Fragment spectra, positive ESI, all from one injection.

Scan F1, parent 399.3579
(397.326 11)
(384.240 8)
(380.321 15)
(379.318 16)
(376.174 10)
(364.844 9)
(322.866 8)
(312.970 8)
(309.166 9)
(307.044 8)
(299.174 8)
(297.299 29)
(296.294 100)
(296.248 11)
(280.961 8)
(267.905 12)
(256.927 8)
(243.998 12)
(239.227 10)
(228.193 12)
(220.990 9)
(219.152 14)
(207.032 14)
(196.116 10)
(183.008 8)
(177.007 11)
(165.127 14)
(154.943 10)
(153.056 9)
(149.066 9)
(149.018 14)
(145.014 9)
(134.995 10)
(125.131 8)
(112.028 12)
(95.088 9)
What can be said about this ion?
Ion C23H47N2O3+, likely [M+H]+ of C23H46N2O3; structure open. Some main peaks are unassigned, so the spectrum may be mixed. Elutes at 6.7 min.

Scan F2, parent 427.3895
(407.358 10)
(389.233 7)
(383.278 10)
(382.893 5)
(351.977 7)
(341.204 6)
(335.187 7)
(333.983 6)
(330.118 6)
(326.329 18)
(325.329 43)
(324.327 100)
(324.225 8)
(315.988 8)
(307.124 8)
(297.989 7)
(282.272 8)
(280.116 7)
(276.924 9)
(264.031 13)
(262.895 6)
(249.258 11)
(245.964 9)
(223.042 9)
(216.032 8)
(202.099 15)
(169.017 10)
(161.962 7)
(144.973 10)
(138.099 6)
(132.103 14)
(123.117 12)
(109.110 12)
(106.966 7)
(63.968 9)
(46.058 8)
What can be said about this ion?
Composition C25H51N2O3+; not identified further. A better scan would help confirm this. Elutes at 7.4 min.

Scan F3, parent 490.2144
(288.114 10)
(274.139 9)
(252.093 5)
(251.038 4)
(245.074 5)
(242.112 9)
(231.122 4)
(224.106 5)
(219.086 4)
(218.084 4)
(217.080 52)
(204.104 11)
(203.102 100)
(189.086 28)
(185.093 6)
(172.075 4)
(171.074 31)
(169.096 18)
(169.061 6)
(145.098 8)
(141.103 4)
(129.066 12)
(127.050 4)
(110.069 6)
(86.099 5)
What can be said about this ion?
Best ion formula, uncertain: C19H32N5O10+. Elutes at 0.8 min.

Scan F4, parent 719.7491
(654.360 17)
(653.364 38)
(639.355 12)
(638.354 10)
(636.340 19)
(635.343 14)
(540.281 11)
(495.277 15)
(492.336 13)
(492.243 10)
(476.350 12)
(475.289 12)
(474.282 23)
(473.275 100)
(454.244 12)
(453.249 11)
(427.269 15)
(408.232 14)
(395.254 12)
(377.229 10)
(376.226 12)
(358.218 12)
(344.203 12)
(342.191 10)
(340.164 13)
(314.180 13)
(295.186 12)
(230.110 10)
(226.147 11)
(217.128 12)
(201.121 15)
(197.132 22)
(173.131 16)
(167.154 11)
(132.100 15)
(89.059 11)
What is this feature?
Small ions: 167.154 C10H19N2+, 89.059 C4H9O2+. Elutes at 4.8 min.

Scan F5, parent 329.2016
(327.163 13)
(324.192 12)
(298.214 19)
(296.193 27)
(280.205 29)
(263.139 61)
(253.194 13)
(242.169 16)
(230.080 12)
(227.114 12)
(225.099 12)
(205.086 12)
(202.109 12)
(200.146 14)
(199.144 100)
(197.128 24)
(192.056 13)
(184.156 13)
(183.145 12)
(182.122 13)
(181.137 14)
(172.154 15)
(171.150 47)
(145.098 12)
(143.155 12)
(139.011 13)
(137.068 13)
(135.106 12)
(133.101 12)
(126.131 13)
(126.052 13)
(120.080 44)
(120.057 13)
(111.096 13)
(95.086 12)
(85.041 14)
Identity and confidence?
Small ions: 133.101 C10H13+, 95.086 C7H11+, 85.041 C3H5N2O+. Elutes at 4.1 min.

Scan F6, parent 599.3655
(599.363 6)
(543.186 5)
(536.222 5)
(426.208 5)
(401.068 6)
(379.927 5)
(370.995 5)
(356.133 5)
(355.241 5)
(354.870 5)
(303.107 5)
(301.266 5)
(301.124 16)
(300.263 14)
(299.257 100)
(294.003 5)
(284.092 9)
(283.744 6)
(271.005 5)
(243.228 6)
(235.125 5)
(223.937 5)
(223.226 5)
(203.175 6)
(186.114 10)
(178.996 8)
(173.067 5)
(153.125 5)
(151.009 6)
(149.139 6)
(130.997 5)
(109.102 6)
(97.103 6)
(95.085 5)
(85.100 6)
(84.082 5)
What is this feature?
Small ions: 149.139 C5H17N4O+, 109.102 C8H13+, 85.100 C6H13+, 84.082 C5H10N+. Elutes at 5.8 min.

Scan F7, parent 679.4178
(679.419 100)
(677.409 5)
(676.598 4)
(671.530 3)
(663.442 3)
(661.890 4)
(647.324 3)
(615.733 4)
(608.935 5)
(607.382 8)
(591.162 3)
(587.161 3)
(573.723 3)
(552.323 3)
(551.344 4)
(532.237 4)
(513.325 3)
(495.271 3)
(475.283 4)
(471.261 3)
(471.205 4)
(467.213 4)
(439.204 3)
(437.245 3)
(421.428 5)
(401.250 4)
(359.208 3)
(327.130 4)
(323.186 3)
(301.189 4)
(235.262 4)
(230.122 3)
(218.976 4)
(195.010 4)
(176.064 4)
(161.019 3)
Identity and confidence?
Best ion formula, uncertain: C39H60NaO8+. Another ion of the same compound would help confirm this. Elutes at 8.6 min.

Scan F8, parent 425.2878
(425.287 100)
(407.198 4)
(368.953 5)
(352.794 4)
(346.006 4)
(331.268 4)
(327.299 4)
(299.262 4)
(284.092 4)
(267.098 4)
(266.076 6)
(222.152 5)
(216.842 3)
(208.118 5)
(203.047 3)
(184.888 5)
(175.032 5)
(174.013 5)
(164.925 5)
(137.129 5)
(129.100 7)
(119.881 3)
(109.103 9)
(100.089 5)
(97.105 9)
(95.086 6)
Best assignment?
Best ion formula, uncertain: C22H42NaO6+. Another ion of the same compound would help confirm this. Elutes at 8.6 min.

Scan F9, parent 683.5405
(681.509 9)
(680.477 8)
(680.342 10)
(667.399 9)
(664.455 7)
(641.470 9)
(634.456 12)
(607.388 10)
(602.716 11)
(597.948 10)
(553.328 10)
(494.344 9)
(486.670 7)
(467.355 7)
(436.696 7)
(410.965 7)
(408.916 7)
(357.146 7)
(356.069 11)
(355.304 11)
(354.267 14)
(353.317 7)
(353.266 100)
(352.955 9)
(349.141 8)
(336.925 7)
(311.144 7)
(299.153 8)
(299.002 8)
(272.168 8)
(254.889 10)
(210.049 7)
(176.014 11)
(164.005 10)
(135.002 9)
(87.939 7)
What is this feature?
Composition C38H76NaO8+; not identified further. A better scan would help confirm this. Elutes at 8.4 min.

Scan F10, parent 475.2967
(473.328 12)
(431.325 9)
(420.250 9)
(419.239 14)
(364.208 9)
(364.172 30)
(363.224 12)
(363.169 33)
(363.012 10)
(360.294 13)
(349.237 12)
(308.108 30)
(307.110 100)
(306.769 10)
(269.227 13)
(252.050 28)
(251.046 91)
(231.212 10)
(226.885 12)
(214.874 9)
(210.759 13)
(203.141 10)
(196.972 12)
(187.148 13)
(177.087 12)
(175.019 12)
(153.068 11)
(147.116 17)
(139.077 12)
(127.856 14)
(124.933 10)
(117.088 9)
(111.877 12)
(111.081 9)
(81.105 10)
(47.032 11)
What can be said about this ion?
Fragment formulas: 363.169 C20H28O4P+, 307.110 C16H20O4P+, 251.046 C12H12O4P+. Best ion formula, uncertain: C28H44O4P+. Likely class: Organic phosphoric acids and derivatives. Elutes at 8.5 min.
Possible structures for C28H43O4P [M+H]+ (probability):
CC(C)(C)CC(C)(C)c1ccc(OP(=O)(O)Oc2ccc(C(C)(C)CC(C)(C)C)cc2)cc1, p=0.25
bis(2,4-ditert-butylphenyl) hydrogen phosphate, CC(C)(C)c1ccc(OP(=O)(O)Oc2ccc(C(C)(C)C)cc2C(C)(C)C)c(C(C)(C)C)c1, p=0.10
bis(4-tert-butylphenyl) 2-ethylhexyl phosphate, CCCCC(CC)COP(=O)(Oc1ccc(C(C)(C)C)cc1)Oc1ccc(C(C)(C)C)cc1, p=0.07
CC(C)C(c1ccc(OP(=O)(O)Oc2ccc(C(C(C)C)C(C)(C)C)cc2)cc1)C(C)(C)C, p=0.04
bis(4-octylphenyl) hydrogen phosphate, CCCCCCCCc1ccc(OP(=O)(O)Oc2ccc(CCCCCCCC)cc2)cc1, p=0.03
none of these, p=0.51

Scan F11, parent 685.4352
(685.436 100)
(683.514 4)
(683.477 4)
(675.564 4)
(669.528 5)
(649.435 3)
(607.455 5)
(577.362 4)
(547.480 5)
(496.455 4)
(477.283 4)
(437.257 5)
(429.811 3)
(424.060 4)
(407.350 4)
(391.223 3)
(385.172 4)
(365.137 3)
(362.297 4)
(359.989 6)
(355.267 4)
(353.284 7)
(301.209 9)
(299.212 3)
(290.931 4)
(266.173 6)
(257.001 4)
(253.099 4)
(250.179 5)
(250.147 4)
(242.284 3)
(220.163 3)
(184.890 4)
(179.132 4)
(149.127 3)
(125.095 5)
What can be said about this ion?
Composition C42H63NaO4P+; not identified further. Another ion of the same compound would help confirm this. Elutes at 9.0 min.

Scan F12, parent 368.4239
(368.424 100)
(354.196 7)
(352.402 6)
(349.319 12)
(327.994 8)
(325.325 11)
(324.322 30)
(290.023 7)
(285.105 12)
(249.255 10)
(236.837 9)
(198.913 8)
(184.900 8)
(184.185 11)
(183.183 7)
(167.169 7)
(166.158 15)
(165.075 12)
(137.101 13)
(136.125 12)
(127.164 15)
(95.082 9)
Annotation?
Best ion formula, uncertain: C25H54N+. A better scan would help confirm this. Elutes at 9.6 min.

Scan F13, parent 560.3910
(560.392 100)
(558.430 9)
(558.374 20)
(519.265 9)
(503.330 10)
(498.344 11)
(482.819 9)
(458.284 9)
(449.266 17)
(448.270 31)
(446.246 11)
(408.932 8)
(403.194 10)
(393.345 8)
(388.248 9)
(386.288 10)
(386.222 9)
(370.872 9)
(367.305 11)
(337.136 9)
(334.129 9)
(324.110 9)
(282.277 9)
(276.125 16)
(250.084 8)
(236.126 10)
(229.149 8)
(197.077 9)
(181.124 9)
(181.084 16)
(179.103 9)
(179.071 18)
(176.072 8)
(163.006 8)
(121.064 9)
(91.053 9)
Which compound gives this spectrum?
Best ion formula, uncertain: C31H55NNaO6+. A better scan would help confirm this. Elutes at 9.7 min.

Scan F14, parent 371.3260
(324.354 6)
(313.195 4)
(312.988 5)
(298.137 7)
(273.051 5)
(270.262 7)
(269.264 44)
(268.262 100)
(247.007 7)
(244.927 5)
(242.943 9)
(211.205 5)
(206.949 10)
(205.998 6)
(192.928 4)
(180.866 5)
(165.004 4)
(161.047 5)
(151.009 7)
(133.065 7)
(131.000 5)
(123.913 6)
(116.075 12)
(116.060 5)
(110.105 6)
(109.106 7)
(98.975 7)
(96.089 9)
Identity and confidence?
Fragments: 268.262 C17H34NO+, 211.205 C14H27O+, 133.065 C9H9O+. Best ion formula, uncertain: C21H43N2O3+. Elutes at 6.1 min.

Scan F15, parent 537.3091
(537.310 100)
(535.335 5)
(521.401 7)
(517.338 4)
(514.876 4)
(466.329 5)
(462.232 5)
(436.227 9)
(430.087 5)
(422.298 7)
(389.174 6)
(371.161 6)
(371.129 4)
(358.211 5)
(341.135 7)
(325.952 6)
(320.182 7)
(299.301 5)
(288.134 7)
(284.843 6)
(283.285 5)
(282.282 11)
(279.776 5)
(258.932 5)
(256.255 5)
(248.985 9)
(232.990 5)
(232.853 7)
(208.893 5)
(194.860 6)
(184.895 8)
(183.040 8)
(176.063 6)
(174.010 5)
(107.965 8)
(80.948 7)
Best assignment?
Best ion formula, uncertain: C31H47NaO4P+. Another ion of the same compound would help confirm this. Elutes at 9.6 min.

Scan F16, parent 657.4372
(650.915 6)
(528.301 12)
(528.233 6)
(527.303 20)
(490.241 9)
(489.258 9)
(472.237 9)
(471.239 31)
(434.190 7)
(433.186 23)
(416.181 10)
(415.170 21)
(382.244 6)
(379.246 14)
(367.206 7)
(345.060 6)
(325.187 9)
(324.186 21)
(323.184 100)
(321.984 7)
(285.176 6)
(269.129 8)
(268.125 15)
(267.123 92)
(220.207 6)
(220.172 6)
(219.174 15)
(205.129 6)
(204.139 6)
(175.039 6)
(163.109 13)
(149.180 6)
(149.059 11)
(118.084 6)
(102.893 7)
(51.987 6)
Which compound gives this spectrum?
Tentatively CC(C)(C)c1cc(CCC(=O)OCC(CO)(CO)COC(=O)CCc2cc(C(C)(C)C)c(O)c(C(C)(C)C)c2)cc(C(C)(C)C)c1O (C39H60O8, [M+H]+). Likely class: Benzene and substituted derivatives. Elutes at 8.5 min.
Possible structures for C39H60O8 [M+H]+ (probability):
CC(C)(C)c1cc(CCC(=O)OCC(CO)(CO)COC(=O)CCc2cc(C(C)(C)C)c(O)c(C(C)(C)C)c2)cc(C(C)(C)C)c1O, p=0.61
CC(C)(C)c1cc(CCC(=O)OCC(C)(COC(=O)CCc2cc(C(C)(C)C)c(O)c(C(C)(C)C)c2)C(O)O)cc(C(C)(C)C)c1O, p=0.07
none of these, p=0.32

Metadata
Organism or sample type: Pseudomonas aeruginosa
Instrument: maXis
Preparation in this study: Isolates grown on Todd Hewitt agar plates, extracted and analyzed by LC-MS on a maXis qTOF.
Material: clinical isolate from cystic fibrosis patient
Medium: Todd Hewitt agar
Study: CF Strains Todd Hewitt Agar
Repository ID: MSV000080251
